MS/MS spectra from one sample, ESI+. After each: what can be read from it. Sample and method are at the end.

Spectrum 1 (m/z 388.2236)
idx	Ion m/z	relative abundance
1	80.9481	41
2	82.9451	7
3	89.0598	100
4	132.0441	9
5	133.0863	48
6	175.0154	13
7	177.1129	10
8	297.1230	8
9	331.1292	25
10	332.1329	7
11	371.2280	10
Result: Best ion formula, uncertain: C21H30N3O4+. A better scan would help confirm this. RT 3.8 min.
Assigned peaks: m/z 132.0441 C8H6NO+

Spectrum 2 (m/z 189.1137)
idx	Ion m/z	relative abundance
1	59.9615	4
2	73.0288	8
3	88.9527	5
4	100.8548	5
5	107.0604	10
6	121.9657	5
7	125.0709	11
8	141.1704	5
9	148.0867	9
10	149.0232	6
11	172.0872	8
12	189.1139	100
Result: The ion is C10H13N4+. RT 4.3 min.

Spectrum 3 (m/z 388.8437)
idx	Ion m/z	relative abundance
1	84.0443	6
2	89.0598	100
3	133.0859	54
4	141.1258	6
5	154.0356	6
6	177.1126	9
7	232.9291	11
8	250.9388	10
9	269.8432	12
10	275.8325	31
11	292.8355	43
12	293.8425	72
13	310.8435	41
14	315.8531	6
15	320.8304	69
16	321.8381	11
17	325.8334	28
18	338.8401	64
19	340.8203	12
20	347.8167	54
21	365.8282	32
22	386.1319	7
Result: Likely inorganic or metal-containing ion. RT 8.4 min.

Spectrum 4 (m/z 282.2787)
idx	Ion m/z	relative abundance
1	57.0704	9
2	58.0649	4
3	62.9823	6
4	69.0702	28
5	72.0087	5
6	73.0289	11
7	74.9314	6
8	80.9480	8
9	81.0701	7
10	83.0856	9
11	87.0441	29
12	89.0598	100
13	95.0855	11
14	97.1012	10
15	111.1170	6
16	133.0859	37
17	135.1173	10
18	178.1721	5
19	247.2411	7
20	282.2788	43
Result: The ion is C18H36NO+. A better scan would help confirm this. Much of the strong signal is not assigned to this ion. RT 4.4 min.

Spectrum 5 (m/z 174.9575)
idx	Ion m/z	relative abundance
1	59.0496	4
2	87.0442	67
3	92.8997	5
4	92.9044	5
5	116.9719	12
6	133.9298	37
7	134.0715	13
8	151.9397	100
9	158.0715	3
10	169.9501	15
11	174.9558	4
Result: Likely inorganic or metal-containing ion. RT 5.2 min.

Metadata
Mass spectrometer: Q Exactive
Run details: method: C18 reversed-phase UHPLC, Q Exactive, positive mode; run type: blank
Data set: EMP 500 Metabolomics
Accession: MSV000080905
